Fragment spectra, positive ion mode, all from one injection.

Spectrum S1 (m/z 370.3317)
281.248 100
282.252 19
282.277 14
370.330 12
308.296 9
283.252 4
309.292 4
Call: Ion C22H44NO3+, likely [M]+ of C22H44NO3; structure open. (p = 0.81). It comes off at 440 s.
Fragment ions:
  370.330 = precursor
  308.296 = C20H38NO+ loss of C2H6O2
  282.277 = C18H36NO+ loss of C4H8O2
  281.248 = C18H33O2+ loss of C4H11NO
Chance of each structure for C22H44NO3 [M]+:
  CCCCCCC=CCCCCCCCC(=O)OCC[N+](C)(C)CCO (in silico) 0.19
  none of these 0.81

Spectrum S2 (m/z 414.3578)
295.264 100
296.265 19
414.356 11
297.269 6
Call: Tentative composition C24H48NO4+. (p = 0.78). It comes off at 451 s.
Fragment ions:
  414.356 = precursor
  295.264 = C19H35O2+
Chance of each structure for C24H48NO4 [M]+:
  2-(3-acetyloxyheptadecanoyloxy)ethyl-trimethylazanium, CCCCCCCCCCCCCCC(CC(=O)OCC[N+](C)(C)C)OC(C)=O 0.12
  none of these 0.88

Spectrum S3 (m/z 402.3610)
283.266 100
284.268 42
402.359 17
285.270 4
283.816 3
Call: Ion formula C23H48NO4+; adduct and structure open. A better scan would help confirm this. Much of the strong signal is not assigned to this ion. It comes off at 457 s.

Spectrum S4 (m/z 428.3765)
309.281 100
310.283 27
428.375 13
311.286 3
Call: Tentatively CCCCCCCCC=CCCCCCCCC(=O)OCC[N+](C)(CCO)CCO or a related isomer (C25H50NO4, [M]+). (p = 0.59). It comes off at 468 s.
Fragment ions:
  428.375 = precursor
  309.281 = C20H37O2+
Chance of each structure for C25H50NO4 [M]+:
  CCCCCCCCC=CCCCCCCCC(=O)OCC[N+](C)(CCO)CCO 0.59
  none of these 0.41

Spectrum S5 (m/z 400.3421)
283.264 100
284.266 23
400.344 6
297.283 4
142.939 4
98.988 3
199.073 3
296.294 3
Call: Tentative composition C23H46NO4+. A better scan would help confirm this. (p = 0.87). It comes off at 469 s.
Fragment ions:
  400.344 = precursor
  283.264 = C18H35O2+

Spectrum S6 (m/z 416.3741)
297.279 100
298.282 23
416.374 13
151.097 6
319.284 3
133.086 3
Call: Ion formula C24H50NO4+; adduct and structure open. A better scan would help confirm this. (p = 0.91). It comes off at 475 s.
Fragment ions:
  416.374 = precursor
  297.279 = C19H37O2+
  151.097 = C6H15O4+

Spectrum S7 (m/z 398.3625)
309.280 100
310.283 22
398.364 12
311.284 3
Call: Tentatively CCCCCCCCC=CCCCCCCCC(=O)OCC[N+](C)(C)CCO or a related isomer (C24H48NO3, [M]+). Likely class: Fatty Acyls. (p = 0.58). It comes off at 478 s.
Fragment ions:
  398.364 = precursor
  309.280 = C20H37O2+ loss of C4H11NO
Chance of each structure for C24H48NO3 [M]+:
  CCCCCCCCC=CCCCCCCCC(=O)OCC[N+](C)(C)CCO 0.58
  none of these 0.42

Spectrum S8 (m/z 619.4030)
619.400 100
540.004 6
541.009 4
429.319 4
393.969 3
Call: Tentative composition C30H60NaO11+. A better scan would help confirm this. It comes off at 482 s.

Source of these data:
Source given for the study: Homo sapiens
Instrument: maXis
Material: child mattress dust
Health: no asthma
Data set: Mattress Dust
Tags: asthma
